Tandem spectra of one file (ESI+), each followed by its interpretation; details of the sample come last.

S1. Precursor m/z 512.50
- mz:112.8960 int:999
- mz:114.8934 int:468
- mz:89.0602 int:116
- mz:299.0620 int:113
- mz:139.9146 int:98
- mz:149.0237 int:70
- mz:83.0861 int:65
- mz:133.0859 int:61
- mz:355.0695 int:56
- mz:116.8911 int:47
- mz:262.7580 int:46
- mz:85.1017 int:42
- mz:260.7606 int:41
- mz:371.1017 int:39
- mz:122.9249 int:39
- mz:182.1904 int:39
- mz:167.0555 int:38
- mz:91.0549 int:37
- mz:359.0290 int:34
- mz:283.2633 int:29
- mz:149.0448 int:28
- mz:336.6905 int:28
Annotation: Reads as siloxane background ion. A better scan would help confirm this. Estimated probability 0.93. Eluted at 26.5 min.

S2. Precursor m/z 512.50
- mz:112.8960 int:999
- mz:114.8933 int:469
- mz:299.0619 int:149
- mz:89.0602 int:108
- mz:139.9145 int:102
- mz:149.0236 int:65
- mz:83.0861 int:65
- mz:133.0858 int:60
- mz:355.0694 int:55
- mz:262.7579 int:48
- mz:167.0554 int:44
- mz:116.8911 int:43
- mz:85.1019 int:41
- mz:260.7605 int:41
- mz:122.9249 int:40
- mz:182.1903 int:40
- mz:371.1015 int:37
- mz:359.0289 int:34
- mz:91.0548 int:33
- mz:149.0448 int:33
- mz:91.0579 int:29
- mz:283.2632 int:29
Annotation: Reads as siloxane background ion. A better scan would help confirm this. Estimated probability 0.93. Eluted at 26.5 min.

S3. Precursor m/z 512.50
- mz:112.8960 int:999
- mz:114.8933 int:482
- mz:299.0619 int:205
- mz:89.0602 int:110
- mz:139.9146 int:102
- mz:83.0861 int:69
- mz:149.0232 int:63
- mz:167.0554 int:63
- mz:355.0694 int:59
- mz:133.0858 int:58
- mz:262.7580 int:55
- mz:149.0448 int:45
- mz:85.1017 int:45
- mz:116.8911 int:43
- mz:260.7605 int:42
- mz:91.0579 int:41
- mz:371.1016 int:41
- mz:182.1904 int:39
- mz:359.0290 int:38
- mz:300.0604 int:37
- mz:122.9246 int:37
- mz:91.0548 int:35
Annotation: Reads as siloxane background ion. A better scan would help confirm this. Estimated probability 0.93. Eluted at 26.5 min.

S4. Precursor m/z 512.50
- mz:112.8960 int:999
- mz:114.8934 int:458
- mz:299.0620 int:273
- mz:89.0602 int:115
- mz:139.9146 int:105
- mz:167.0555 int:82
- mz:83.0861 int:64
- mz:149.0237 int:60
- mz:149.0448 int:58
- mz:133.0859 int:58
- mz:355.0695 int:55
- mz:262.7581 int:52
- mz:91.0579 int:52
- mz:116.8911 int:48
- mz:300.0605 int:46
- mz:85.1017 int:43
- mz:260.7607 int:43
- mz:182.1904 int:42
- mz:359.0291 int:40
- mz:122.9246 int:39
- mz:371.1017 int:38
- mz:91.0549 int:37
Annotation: Reads as siloxane background ion. A better scan would help confirm this. Estimated probability 0.93. Eluted at 26.5 min.

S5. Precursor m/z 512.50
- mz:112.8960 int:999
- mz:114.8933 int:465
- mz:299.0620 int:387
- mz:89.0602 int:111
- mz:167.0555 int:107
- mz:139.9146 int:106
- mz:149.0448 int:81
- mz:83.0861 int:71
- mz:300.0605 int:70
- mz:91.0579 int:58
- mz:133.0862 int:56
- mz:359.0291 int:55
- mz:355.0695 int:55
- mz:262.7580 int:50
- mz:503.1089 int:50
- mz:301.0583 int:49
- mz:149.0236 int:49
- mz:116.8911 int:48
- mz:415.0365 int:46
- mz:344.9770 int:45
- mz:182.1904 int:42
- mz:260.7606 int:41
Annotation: Reads as siloxane background ion. A better scan would help confirm this. Estimated probability 0.93. Eluted at 26.5 min.

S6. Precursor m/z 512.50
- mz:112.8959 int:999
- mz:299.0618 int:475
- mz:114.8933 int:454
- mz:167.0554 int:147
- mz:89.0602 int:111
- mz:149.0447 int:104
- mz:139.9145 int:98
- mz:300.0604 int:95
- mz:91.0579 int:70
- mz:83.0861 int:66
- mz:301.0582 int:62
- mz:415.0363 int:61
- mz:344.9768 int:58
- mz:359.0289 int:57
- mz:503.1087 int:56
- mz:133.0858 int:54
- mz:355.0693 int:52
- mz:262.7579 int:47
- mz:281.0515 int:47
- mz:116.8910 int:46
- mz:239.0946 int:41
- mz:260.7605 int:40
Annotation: Reads as siloxane background ion. A better scan would help confirm this. Estimated probability 0.93. Eluted at 26.5 min.

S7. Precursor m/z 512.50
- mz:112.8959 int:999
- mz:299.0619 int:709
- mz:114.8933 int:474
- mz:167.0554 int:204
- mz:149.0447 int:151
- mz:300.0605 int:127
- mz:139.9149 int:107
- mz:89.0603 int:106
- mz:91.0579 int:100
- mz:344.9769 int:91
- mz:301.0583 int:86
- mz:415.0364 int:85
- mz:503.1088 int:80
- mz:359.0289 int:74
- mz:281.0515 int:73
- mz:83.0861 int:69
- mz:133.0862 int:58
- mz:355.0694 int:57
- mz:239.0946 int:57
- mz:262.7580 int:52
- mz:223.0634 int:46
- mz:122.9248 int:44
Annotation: Reads as siloxane background ion. A better scan would help confirm this. Estimated probability 0.93. Eluted at 26.6 min.

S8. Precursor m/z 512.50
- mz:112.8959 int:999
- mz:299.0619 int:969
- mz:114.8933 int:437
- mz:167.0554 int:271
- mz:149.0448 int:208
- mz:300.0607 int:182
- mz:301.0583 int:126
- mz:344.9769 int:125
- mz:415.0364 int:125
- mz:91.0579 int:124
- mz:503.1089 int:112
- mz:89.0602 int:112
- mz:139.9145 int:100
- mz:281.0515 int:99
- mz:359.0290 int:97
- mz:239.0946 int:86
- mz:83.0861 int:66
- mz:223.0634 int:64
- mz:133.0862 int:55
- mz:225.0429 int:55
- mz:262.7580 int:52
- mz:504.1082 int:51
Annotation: Reads as siloxane background ion. A better scan would help confirm this. Estimated probability 0.93. Eluted at 26.6 min.

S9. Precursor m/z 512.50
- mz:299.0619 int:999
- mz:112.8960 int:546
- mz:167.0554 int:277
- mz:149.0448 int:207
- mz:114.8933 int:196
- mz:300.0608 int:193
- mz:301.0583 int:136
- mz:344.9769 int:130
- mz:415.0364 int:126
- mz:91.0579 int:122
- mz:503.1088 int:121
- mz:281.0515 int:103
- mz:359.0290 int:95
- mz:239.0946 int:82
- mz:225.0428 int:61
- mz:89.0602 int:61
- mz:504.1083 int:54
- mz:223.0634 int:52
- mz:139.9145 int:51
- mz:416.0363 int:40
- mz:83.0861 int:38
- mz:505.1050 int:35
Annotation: No confident match or formula. Eluted at 26.6 min.

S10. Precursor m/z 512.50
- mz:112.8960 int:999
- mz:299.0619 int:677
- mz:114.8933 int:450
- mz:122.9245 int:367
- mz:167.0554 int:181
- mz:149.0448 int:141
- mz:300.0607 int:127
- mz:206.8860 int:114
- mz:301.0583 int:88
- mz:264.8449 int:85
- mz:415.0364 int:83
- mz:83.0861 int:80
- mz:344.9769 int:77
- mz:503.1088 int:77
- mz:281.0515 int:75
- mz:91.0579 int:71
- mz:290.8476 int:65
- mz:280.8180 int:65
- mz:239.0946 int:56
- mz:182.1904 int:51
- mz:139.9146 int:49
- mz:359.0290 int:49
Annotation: Reads as siloxane background ion. A better scan would help confirm this. Estimated probability 0.93. Eluted at 26.9 min.

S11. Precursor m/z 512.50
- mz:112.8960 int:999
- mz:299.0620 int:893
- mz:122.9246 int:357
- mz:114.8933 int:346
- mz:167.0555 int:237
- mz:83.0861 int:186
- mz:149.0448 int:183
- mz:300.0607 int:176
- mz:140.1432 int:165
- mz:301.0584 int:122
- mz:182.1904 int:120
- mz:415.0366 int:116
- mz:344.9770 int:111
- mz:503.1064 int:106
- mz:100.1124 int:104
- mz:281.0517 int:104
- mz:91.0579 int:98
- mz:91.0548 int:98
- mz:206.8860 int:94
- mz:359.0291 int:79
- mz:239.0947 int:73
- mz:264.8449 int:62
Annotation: Unassigned. Eluted at 26.9 min.

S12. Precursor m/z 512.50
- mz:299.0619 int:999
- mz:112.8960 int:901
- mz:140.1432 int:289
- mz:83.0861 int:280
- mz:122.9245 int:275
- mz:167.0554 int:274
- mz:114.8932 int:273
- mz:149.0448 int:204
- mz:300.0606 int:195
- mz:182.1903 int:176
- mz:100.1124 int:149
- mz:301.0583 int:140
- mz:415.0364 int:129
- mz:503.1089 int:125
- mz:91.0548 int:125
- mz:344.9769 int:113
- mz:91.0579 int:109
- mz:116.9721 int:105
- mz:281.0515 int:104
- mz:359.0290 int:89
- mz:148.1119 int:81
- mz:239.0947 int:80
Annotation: Unassigned. Eluted at 26.9 min.

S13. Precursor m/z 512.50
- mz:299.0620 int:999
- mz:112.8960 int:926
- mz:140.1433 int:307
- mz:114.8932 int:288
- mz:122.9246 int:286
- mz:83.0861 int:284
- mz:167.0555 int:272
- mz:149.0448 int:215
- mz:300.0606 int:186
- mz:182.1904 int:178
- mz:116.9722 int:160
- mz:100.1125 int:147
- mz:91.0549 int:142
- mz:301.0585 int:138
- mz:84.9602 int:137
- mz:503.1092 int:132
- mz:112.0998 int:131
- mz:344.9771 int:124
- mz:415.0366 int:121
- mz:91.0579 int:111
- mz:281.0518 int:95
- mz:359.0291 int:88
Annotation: Reads as siloxane background ion. A better scan would help confirm this. Estimated probability 0.93. Eluted at 26.9 min.

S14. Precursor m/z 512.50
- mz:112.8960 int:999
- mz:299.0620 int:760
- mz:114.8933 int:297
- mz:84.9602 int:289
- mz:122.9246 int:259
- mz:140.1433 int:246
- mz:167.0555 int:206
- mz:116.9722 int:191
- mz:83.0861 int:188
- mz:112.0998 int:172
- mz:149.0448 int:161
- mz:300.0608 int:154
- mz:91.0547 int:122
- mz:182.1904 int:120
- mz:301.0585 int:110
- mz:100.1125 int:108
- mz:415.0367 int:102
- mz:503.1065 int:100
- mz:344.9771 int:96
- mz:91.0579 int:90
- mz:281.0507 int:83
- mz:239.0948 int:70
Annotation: Reads as siloxane background ion. A better scan would help confirm this. Estimated probability 0.93. Eluted at 26.9 min.

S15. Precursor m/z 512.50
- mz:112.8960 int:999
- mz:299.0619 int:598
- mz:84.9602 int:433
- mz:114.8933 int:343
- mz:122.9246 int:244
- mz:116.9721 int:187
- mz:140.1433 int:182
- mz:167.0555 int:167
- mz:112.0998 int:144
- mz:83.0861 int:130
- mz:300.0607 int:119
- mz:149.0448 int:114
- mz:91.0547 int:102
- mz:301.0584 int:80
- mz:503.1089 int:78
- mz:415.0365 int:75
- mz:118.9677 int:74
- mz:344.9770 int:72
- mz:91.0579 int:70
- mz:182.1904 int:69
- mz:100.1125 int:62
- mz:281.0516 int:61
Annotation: Reads as siloxane background ion. A better scan would help confirm this. Estimated probability 0.93. Eluted at 26.9 min.

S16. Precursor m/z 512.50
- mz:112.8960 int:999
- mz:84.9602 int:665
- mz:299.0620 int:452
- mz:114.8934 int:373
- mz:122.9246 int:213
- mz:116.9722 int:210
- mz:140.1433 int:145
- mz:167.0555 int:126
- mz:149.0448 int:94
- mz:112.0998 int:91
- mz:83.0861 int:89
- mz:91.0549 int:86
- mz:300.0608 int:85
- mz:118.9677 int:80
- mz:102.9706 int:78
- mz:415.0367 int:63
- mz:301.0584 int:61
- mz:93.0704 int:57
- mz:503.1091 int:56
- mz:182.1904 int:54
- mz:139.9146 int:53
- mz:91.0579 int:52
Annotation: Reads as inorganic or metal-containing ion. A better scan would help confirm this. Estimated probability 0.78. Eluted at 26.9 min.

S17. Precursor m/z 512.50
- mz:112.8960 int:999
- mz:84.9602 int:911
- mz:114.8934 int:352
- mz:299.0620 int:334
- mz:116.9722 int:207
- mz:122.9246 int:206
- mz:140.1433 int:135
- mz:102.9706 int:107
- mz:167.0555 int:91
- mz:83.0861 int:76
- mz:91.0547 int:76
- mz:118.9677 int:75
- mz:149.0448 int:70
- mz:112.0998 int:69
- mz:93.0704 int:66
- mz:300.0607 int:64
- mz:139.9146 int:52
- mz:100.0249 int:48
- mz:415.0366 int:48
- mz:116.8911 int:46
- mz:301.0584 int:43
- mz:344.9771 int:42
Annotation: Reads as inorganic or metal-containing ion. Estimated probability 0.80. Eluted at 26.9 min.

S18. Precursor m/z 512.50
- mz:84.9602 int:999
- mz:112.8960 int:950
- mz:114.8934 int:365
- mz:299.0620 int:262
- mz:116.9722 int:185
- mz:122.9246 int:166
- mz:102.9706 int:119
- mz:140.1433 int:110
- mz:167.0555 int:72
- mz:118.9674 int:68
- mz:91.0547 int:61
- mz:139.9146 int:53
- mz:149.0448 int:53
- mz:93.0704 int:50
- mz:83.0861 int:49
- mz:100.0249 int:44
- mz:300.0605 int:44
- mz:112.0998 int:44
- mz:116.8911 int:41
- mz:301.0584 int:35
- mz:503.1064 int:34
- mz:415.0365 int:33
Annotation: Reads as inorganic or metal-containing ion. A better scan would help confirm this. Estimated probability 0.78. Eluted at 26.9 min.

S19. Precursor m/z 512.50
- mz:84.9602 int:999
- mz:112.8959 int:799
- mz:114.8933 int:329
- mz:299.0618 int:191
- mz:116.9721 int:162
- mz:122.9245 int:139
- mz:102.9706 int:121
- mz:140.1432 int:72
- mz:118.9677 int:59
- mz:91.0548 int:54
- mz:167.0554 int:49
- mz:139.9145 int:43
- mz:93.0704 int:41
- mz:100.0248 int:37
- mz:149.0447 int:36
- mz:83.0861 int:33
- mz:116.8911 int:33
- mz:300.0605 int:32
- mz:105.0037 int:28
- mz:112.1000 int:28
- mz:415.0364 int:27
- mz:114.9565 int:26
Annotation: Reads as inorganic or metal-containing ion. A better scan would help confirm this. Estimated probability 0.78. Eluted at 27.0 min.

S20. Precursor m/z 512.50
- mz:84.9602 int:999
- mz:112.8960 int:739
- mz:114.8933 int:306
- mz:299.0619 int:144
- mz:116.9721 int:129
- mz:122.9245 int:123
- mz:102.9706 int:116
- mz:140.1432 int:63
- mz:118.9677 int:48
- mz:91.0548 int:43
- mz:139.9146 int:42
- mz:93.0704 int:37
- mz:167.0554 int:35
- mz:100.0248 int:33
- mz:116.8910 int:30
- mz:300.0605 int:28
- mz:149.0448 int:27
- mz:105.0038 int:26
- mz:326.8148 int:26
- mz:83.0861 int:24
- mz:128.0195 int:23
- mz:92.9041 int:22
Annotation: Reads as inorganic or metal-containing ion. Estimated probability 0.80. Eluted at 27.0 min.

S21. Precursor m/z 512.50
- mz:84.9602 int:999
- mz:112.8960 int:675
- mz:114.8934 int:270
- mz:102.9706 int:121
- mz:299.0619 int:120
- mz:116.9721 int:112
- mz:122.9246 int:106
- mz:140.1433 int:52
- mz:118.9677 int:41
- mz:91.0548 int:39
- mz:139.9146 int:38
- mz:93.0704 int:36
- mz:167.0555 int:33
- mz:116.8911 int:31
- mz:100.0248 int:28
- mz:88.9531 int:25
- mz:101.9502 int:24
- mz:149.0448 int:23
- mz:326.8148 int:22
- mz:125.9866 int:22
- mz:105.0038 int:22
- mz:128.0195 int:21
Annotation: Reads as inorganic or metal-containing ion. Estimated probability 0.80. Eluted at 27.0 min.

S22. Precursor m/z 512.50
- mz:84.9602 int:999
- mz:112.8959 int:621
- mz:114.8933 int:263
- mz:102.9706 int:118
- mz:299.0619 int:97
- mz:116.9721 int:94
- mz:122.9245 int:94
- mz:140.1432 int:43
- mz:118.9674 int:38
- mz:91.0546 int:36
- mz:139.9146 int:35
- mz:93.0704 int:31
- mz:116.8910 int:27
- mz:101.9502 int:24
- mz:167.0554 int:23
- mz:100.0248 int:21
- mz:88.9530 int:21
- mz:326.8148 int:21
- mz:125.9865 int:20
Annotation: Reads as inorganic or metal-containing ion. Estimated probability 0.80. Eluted at 27.0 min.

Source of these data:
Species named by the depositors: Water
Study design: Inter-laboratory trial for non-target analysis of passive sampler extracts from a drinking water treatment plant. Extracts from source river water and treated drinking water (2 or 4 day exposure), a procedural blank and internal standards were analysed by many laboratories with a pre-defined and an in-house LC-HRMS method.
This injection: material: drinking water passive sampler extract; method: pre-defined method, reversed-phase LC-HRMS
